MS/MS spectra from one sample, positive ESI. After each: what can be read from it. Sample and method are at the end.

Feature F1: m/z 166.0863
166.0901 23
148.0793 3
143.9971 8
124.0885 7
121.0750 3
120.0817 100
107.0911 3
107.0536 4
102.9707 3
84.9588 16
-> Losses from the precursor: CH2O2 to 120.0817. Ion C9H12NO2+, likely [M+H]+ of C9H11NO2; structure open. This scan alone may not settle the call. Confidence 0.74. Observed at 0.6 min.
Structure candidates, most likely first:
Cinnamic acid, O=C(O)C=Cc1ccccc1 as [M+NH4]+: 0.11
Phenylalanine, NC(Cc1ccccc1)C(=O)O as [M+H]+: 0.05
other: 0.84

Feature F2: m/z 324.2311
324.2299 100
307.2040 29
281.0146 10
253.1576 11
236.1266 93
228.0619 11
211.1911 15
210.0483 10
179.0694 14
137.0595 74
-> Losses from the precursor: NH3 to 307.2040. Ion formula probably C17H30N3O3+. This scan alone may not settle the call. Confidence 0.68. Observed at 0.6 min.

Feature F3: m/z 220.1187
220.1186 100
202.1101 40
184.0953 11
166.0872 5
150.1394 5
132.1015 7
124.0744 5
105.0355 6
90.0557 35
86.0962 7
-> Losses from the precursor: 3 H2O to 166.0872. Fragment formulas: 90.0557 C3H8NO2+, 86.0962 C5H12N+. [M+H]+ of C9H17NO5; best candidate, uncertain: pantothenic acid, CC(C)(CO)C(O)C(=O)NCCC(=O)O. Observed at 0.6 min.

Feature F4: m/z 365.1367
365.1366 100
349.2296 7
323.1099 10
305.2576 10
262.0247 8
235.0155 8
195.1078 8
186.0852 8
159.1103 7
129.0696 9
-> Ion formula probably C20H22NaO5+. Another ion of the same compound would help confirm this. Observed at 0.6 min.

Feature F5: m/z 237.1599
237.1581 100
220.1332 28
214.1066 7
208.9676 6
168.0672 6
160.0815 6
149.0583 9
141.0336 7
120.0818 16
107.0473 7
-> Losses from the precursor: NH3 to 220.1332. Peaks explained: 220.1332 C13H18NO2+, 120.0818 C8H10N+. Ion formula probably C13H21N2O2+. Observed at 0.7 min.

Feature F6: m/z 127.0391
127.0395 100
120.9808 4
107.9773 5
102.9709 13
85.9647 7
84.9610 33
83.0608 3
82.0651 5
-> Ion formula probably C6H7O3+. This scan alone may not settle the call. Observed at 0.7 min.

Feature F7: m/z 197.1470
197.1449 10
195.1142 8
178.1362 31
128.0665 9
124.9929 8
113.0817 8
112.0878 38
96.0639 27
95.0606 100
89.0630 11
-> Unknown. Observed at 0.7 min.

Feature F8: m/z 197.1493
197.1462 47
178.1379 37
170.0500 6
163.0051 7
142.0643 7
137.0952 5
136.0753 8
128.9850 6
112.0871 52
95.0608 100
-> Unassigned. Observed at 0.8 min.

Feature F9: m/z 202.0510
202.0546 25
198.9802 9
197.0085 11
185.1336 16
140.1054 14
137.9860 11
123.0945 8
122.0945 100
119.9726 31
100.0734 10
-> Losses from the precursor: SO3 to 122.0945. Likely Cyclamate, O=S(=O)(O)NC1CCCCC1 (C6H13NO3S, [M+Na]+). Likely class: Organic sulfuric acids and derivatives. This scan alone may not settle the call. Confidence 0.73. Observed at 0.8 min.
Structure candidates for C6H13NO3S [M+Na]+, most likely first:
Cyclamate, O=S(=O)(O)NC1CCCCC1: 0.73
other: 0.27

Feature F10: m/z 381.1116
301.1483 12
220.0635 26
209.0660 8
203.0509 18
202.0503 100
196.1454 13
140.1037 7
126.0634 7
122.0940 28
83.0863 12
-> Peaks explained: 220.0635 C8H14NO4S+, 202.0503 C11H8NO3+, 83.0863 C6H11+. Ion formula probably C17H21N2O6S+. Confidence 0.61. Observed at 0.8 min.

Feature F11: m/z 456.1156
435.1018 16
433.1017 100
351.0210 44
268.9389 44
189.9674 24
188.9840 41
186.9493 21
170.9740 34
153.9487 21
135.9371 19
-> No confident match or formula. Observed at 0.8 min.

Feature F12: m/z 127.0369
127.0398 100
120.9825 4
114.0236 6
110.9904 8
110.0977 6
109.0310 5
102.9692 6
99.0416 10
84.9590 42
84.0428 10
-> Reads as inorganic or metal-containing ion. Confidence 0.80. Observed at 0.9 min.

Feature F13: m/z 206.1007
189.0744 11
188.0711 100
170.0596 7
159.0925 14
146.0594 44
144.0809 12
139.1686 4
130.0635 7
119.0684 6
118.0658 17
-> Fragments with one fitting formula: 144.0809 C10H10N+, 118.0658 C8H8N+. Observed at 1.0 min.

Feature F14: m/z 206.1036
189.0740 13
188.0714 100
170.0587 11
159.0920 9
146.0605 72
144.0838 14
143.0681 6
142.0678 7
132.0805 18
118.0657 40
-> Fragments with one fitting formula: 132.0805 C9H10N+. Observed at 1.0 min.

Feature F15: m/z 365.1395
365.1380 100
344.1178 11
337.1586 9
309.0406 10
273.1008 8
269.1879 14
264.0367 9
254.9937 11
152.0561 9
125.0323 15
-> Ion formula probably C20H22NaO5+. Another ion of the same compound would help confirm this. Observed at 1.0 min.

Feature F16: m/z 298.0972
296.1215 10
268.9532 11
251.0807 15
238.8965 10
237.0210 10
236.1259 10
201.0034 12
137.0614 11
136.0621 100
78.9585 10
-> Tentatively 5'-methylthioadenosine, CSCC1OC(n2cnc3c(N)ncnc32)C(O)C1O or a related isomer (C11H15N5O3S, [M+H]+). Likely class: 5'-deoxyribonucleosides. Confidence 0.56. Observed at 1.0 min.
Structure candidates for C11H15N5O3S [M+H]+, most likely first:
5'-methylthioadenosine, CSCC1OC(n2cnc3c(N)ncnc32)C(O)C1O: 0.36
CSC1C(O)C(CO)OC1n1cnc2c(N)ncnc21: 0.05
other: 0.59

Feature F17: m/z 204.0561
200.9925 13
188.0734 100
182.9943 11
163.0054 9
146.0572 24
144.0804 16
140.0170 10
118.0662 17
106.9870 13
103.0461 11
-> Fragments with one fitting formula: 144.0804 C10H10N+. Observed at 1.0 min.

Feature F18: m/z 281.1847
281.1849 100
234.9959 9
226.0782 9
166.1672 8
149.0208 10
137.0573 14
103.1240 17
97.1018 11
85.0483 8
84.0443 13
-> Ion formula probably C15H25N2O3+. This scan alone may not settle the call. Observed at 1.3 min.

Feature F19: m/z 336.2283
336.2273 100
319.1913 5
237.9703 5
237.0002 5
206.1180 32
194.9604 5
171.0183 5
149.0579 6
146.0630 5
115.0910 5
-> Composition C18H30N3O3+; not identified further. This scan alone may not settle the call. Observed at 1.4 min.

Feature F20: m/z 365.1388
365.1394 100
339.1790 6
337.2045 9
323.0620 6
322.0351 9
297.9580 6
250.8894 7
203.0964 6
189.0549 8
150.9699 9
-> Ion formula probably C20H22NaO5+. Another ion of the same compound would help confirm this. Observed at 1.4 min.

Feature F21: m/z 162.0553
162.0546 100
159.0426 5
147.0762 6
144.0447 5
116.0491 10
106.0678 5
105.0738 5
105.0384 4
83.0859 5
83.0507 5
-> Losses from the precursor: H2O to 144.0447, CH2O2 to 116.0491. Peaks explained: 144.0447 C9H6NO+, 116.0491 C8H6N+. Composition C9H8NO2+; not identified further. Possibly formed in the source. Observed at 1.5 min.

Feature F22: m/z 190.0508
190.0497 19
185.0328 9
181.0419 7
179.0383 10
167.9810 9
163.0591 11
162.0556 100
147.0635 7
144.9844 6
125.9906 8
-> Losses from the precursor: CO to 162.0556. [M+H]+ of C10H7NO3; best candidate, uncertain: Kynurenic acid, O=C(O)c1cc(=O)c2ccccc2[nH]1. This scan alone may not settle the call. Confidence 0.63. Observed at 1.5 min.
Structure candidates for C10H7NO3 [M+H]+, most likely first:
Kynurenic acid, O=C(O)c1cc(=O)c2ccccc2[nH]1: 0.63
other: 0.37

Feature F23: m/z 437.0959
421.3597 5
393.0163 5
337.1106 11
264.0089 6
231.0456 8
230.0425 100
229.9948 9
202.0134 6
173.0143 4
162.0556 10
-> Ion formula probably C20H18N2NaO8+. This scan alone may not settle the call. Confidence 0.85. Observed at 1.5 min.

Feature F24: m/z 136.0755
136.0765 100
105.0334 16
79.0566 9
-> Losses from the precursor: CH5N to 105.0334. Ion formula probably C8H10NO+. This scan alone may not settle the call. Confidence 0.81. Observed at 1.7 min.

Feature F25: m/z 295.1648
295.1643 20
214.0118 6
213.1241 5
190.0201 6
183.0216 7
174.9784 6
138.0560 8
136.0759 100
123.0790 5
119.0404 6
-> Ion C15H23N2O4+, likely [M+H]+ of C15H22N2O4; structure open. This scan alone may not settle the call. Confidence 0.80. Observed at 1.8 min.

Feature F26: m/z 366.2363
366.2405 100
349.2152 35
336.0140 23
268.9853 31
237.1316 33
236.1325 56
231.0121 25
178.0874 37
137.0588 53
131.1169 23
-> Ion formula probably C19H32N3O4+. This scan alone may not settle the call. Observed at 1.9 min.

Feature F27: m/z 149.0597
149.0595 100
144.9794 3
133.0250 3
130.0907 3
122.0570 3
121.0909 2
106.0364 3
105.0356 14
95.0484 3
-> Ion C9H9O2+, likely [M+H]+ of C9H8O2; structure open. Observed at 1.9 min.

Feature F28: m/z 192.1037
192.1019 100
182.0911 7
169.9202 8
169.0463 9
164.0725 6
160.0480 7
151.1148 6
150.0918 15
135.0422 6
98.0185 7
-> Losses from the precursor: C2H4 to 164.0725. Composition C11H14NO2+; not identified further. This scan alone may not settle the call. Observed at 2.0 min.

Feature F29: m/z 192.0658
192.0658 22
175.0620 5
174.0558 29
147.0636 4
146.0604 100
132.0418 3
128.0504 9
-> Losses from the precursor: H2O to 174.0558, CH2O2 to 146.0604. Main product ions: 174.0558 C10H8NO2+, 146.0604 C9H8NO+, 128.0504 C9H6N+. Likely (2-oxo-2,3-dihydro-1H-indol-3-yl)acetic acid, O=C(O)CC1C(O)=Nc2ccccc21 (C10H9NO3, [M+H]+). Likely class: Indoles and derivatives. Confidence 0.78. Observed at 2.1 min.
Structure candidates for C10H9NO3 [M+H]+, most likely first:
(2-oxo-2,3-dihydro-1H-indol-3-yl)acetic acid, O=C(O)CC1C(O)=Nc2ccccc21: 0.78
4-hydroxy-1,2-dihydroquinoline-2-carboxylic acid, O=C(O)C1C=C(O)c2ccccc2N1: 0.03
other: 0.19

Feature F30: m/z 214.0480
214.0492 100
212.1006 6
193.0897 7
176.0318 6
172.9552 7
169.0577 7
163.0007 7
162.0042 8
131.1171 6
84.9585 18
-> Ion formula probably C10H9NNaO3+. Another ion of the same compound would help confirm this. Observed at 2.1 min.

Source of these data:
Organism or sample type: Homo sapiens
MS platform: impact
Preparation in this study: Dry fecal swabs extracted with ethanol-water (9:1), internal standards sulfamethizole and sulfachloropyridazine; C18 reverse-phase UHPLC, Bruker Maxis Impact HD, ESI positive LC-MS/MS.
Time: day 2
Method: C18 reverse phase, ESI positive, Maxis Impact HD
Material: feces
Extract: ethanol-water (9:1)
Clinical group: healthy
Data set: Malawi Legume Study
